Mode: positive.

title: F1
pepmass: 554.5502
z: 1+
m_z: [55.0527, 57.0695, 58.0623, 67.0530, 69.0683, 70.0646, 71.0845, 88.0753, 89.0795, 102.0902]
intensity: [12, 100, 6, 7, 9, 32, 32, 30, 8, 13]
annotation: ["C4H7+", "C4H9+", null, "C5H7+", "C5H9+", null, "C5H11+", null, null, null]
-> Best ion formula, uncertain: C35H72NO3+. RT = 2.8 min

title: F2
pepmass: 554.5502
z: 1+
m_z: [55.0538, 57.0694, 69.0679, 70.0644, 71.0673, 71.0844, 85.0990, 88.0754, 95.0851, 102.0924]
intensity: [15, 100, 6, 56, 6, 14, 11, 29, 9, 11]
annotation: ["C4H7+", "C4H9+", null, null, null, "C5H11+", null, null, "C7H11+", null]
-> Best ion formula, uncertain: C35H72NO3+. RT = 2.6 min

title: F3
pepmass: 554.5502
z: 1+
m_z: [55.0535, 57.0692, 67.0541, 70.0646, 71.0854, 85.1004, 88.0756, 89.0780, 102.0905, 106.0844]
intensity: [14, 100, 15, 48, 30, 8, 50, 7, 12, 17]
annotation: ["C4H7+", "C4H9+", "C5H7+", null, "C5H11+", "C6H13+", null, null, null, null]
-> Best ion formula, uncertain: C35H72NO3+. RT = 2.8 min

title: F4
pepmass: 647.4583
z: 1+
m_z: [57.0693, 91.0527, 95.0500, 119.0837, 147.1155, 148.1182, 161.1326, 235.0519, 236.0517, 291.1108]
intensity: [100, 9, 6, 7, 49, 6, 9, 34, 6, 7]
annotation: ["C4H9+", "C7H7+", null, "C9H11+", "C11H15+", null, "C12H17+", null, null, "C16H20O3P+"]
-> Tentatively Irgafos 168, CC(C)(C)c1ccc(OP(Oc2ccc(C(C)(C)C)cc2C(C)(C)C)Oc2ccc(C(C)(C)C)cc2C(C)(C)C)c(C(C)(C)C)c1 (C42H63O3P, [M+H]+). RT = 2.9 min.
Chance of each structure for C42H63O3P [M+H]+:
- Irgafos 168, CC(C)(C)c1ccc(OP(Oc2ccc(C(C)(C)C)cc2C(C)(C)C)Oc2ccc(C(C)(C)C)cc2C(C)(C)C)c(C(C)(C)C)c1, p=0.54
- other, p=0.46

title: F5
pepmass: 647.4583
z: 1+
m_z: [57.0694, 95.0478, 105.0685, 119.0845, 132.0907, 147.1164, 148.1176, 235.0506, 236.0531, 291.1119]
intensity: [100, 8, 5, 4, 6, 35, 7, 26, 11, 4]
annotation: ["C4H9+", null, "C8H9+", "C9H11+", null, "C11H15+", null, "C12H12O3P+", null, "C16H20O3P+"]
-> Tentatively Irgafos 168, CC(C)(C)c1ccc(OP(Oc2ccc(C(C)(C)C)cc2C(C)(C)C)Oc2ccc(C(C)(C)C)cc2C(C)(C)C)c(C(C)(C)C)c1 (C42H63O3P, [M+H]+). Class: Benzene and substituted derivatives. RT = 2.9 min.
Chance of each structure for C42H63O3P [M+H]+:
- Irgafos 168, CC(C)(C)c1ccc(OP(Oc2ccc(C(C)(C)C)cc2C(C)(C)C)Oc2ccc(C(C)(C)C)cc2C(C)(C)C)c(C(C)(C)C)c1, p=0.54
- other, p=0.46

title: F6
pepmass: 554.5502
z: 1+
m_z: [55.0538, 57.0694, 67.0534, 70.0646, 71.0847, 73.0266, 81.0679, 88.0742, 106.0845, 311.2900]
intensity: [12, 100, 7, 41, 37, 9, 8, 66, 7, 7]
annotation: ["C4H7+", "C4H9+", "C5H7+", null, "C5H11+", "C3H5O2+", null, null, null, null]
-> Best ion formula, uncertain: C35H72NO3+. RT = 2.6 min

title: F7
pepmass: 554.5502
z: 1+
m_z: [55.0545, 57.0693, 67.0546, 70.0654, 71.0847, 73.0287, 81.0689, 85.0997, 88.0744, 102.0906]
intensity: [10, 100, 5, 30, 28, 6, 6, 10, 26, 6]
annotation: ["C4H7+", "C4H9+", "C5H7+", null, "C5H11+", "C3H5O2+", "C6H9+", "C6H13+", null, null]
-> Best ion formula, uncertain: C35H72NO3+. RT = 2.9 min

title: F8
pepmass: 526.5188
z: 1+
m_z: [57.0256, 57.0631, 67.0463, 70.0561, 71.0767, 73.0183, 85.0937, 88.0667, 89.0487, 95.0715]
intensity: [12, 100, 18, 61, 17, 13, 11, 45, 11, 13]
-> The ion is C33H68NO3+. A better scan would help confirm this. Some main peaks are unassigned, so the spectrum may be mixed. RT = 2.6 min

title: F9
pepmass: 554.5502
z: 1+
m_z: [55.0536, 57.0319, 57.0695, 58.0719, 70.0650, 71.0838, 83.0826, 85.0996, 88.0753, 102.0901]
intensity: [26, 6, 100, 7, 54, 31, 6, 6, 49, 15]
annotation: ["C4H7+", "C3H5O+", "C4H9+", null, null, "C5H11+", null, "C6H13+", null, null]
-> Best ion formula, uncertain: C35H72NO3+. RT = 2.9 min

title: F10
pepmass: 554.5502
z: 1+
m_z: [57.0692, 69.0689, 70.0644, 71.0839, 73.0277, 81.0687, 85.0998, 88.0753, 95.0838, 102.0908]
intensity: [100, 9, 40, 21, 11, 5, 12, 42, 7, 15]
annotation: ["C4H9+", "C5H9+", null, "C5H11+", "C3H5O2+", "C6H9+", "C6H13+", null, "C7H11+", null]
-> Best ion formula, uncertain: C35H72NO3+. RT = 2.7 min

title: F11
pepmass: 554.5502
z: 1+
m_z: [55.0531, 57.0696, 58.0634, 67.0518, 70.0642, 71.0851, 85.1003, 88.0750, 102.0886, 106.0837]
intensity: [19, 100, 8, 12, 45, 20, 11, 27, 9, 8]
annotation: ["C4H7+", "C4H9+", null, null, null, "C5H11+", "C6H13+", null, null, null]
-> Best ion formula, uncertain: C35H72NO3+. RT = 2.6 min

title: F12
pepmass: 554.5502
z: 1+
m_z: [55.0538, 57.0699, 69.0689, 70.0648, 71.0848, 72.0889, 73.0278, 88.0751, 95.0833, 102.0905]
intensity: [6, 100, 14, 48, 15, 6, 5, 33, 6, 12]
annotation: ["C4H7+", "C4H9+", "C5H9+", null, "C5H11+", null, "C3H5O2+", null, null, null]
-> Best ion formula, uncertain: C35H72NO3+. RT = 2.8 min

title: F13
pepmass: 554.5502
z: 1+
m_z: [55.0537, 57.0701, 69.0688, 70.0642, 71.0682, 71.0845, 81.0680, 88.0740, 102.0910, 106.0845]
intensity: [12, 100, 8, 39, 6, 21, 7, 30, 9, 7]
annotation: ["C4H7+", "C4H9+", "C5H9+", null, null, "C5H11+", "C6H9+", null, null, null]
-> Best ion formula, uncertain: C35H72NO3+. RT = 2.9 min

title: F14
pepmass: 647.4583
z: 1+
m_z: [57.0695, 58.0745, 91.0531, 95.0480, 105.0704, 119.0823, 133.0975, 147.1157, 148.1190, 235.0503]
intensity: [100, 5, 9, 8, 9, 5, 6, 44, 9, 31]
annotation: ["C4H9+", null, "C7H7+", null, "C8H9+", null, null, "C11H15+", null, "C12H12O3P+"]
-> Tentatively Irgafos 168, CC(C)(C)c1ccc(OP(Oc2ccc(C(C)(C)C)cc2C(C)(C)C)Oc2ccc(C(C)(C)C)cc2C(C)(C)C)c(C(C)(C)C)c1 (C42H63O3P, [M+H]+). Class: Benzene and substituted derivatives. RT = 2.9 min.
Chance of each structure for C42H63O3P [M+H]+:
- Irgafos 168, CC(C)(C)c1ccc(OP(Oc2ccc(C(C)(C)C)cc2C(C)(C)C)Oc2ccc(C(C)(C)C)cc2C(C)(C)C)c(C(C)(C)C)c1, p=0.53
- other, p=0.47

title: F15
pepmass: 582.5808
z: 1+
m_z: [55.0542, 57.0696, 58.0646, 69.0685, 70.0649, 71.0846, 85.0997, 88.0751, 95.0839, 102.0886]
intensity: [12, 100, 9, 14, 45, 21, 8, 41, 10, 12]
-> Tentative formulas, best first: C37H76NO3+ 0.78. Top candidate: [M+H]+ of C37H75NO3. Assuming C37H76NO3+: main product ions: 95.0839 C7H11+, 88.0751 C4H10NO+, 85.0997 C6H13+, 71.0846 C5H11+, 70.0649 C4H8N+, 69.0685 C5H9+, 58.0646 C3H8N+, 57.0696 C4H9+, 55.0542 C4H7+. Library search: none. RT = 2.8 min

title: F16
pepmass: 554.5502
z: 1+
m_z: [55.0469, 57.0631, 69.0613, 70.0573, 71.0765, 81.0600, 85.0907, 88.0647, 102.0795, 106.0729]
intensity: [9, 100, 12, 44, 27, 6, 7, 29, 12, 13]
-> Best ion formula, uncertain: C35H72NO3+. A better scan would help confirm this. Some main peaks are unassigned, so the spectrum may be mixed. RT = 2.6 min

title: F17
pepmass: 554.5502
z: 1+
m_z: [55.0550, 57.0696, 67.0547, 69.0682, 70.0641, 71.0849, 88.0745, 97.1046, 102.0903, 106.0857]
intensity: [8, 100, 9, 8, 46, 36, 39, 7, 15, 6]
annotation: ["C4H7+", "C4H9+", "C5H7+", "C5H9+", null, "C5H11+", null, null, null, null]
-> Best ion formula, uncertain: C35H72NO3+. RT = 2.7 min

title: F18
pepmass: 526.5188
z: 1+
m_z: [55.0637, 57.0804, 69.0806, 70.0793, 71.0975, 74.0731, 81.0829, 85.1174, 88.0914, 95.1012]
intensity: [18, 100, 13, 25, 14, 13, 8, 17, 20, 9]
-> The ion is C33H68NO3+. A better scan would help confirm this. Some main peaks are unassigned, so the spectrum may be mixed. RT = 2.5 min

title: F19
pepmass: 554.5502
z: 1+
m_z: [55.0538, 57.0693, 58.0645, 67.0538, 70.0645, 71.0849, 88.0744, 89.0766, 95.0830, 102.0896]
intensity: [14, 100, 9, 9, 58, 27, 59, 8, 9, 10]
annotation: ["C4H7+", "C4H9+", null, "C5H7+", null, "C5H11+", null, null, null, null]
-> Best ion formula, uncertain: C35H72NO3+. RT = 2.9 min

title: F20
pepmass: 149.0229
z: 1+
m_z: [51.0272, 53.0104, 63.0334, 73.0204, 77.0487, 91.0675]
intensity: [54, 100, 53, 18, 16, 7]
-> Best ion formula, uncertain: C8H5O3+. A better scan would help confirm this. Some main peaks are unassigned, so the spectrum may be mixed. RT = 2.5 min

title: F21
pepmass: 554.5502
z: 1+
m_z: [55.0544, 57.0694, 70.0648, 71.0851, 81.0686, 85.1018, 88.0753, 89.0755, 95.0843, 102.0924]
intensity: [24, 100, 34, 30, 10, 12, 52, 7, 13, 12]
annotation: ["C4H7+", "C4H9+", null, "C5H11+", "C6H9+", "C6H13+", null, null, "C7H11+", null]
-> Best ion formula, uncertain: C35H72NO3+. RT = 2.7 min

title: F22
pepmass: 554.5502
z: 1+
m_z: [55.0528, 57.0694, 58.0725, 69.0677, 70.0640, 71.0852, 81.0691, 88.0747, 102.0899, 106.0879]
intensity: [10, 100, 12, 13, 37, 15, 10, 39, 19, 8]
annotation: ["C4H7+", "C4H9+", null, null, null, "C5H11+", "C6H9+", null, null, null]
-> Best ion formula, uncertain: C35H72NO3+. RT = 2.7 min

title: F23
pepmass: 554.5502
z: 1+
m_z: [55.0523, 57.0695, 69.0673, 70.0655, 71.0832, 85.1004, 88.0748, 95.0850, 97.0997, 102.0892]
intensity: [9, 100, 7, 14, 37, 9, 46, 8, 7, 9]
annotation: [null, "C4H9+", null, null, null, "C6H13+", null, "C7H11+", "C7H13+", null]
-> Best ion formula, uncertain: C35H72NO3+. RT = 2.9 min

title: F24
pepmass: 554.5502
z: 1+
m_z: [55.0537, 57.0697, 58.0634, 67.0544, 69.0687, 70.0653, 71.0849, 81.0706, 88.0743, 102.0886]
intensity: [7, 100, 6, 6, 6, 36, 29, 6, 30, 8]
annotation: ["C4H7+", "C4H9+", null, "C5H7+", "C5H9+", null, "C5H11+", "C6H9+", null, null]
-> Best ion formula, uncertain: C35H72NO3+. RT = 2.8 min

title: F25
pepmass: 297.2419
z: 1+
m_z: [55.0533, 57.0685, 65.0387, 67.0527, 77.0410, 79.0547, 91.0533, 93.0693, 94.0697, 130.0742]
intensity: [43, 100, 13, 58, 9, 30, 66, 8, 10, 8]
annotation: ["C4H7+", "C4H9+", "C5H5+", "C5H7+", null, "C6H7+", "C7H7+", "C7H9+", null, null]
-> Ion C18H33O3+, likely [M+H]+ of C18H32O3; structure open. RT = 2.6 min

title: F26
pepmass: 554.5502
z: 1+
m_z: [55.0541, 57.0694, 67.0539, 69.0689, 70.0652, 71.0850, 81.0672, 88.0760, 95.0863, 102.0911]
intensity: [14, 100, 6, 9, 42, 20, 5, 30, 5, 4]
annotation: ["C4H7+", "C4H9+", "C5H7+", "C5H9+", null, "C5H11+", null, null, "C7H11+", null]
-> Best ion formula, uncertain: C35H72NO3+. RT = 2.8 min

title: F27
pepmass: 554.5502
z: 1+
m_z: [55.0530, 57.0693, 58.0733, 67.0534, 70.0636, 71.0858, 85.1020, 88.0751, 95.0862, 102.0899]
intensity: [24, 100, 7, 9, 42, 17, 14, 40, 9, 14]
annotation: ["C4H7+", "C4H9+", null, "C5H7+", null, "C5H11+", "C6H13+", null, "C7H11+", null]
-> Best ion formula, uncertain: C35H72NO3+. RT = 2.6 min

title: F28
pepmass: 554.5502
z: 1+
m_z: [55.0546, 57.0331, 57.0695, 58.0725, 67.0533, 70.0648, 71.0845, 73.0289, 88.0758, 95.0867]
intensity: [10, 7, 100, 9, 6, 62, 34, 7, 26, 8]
annotation: ["C4H7+", "C3H5O+", "C4H9+", null, "C5H7+", null, "C5H11+", "C3H5O2+", null, "C7H11+"]
-> Best ion formula, uncertain: C35H72NO3+. RT = 2.8 min

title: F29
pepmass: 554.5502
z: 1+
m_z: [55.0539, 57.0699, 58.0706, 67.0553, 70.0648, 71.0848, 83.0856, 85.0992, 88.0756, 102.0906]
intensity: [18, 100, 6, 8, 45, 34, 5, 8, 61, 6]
annotation: ["C4H7+", "C4H9+", null, "C5H7+", null, "C5H11+", "C6H11+", null, null, null]
-> Best ion formula, uncertain: C35H72NO3+. RT = 2.8 min

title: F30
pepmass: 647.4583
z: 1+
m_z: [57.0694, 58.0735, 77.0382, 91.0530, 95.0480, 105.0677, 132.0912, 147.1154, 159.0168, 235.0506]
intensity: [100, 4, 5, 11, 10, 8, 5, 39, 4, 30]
annotation: ["C4H9+", null, "C6H5+", "C7H7+", null, null, null, "C11H15+", null, "C12H12O3P+"]
-> Tentatively Irgafos 168, CC(C)(C)c1ccc(OP(Oc2ccc(C(C)(C)C)cc2C(C)(C)C)Oc2ccc(C(C)(C)C)cc2C(C)(C)C)c(C(C)(C)C)c1 (C42H63O3P, [M+H]+). RT = 2.8 min.
Chance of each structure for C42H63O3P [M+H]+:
- Irgafos 168, CC(C)(C)c1ccc(OP(Oc2ccc(C(C)(C)C)cc2C(C)(C)C)Oc2ccc(C(C)(C)C)cc2C(C)(C)C)c(C(C)(C)C)c1, p=0.54
- other, p=0.46

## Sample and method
Sample origin: Antarctic bacteria
Instrument: Agilent QTOF
Title: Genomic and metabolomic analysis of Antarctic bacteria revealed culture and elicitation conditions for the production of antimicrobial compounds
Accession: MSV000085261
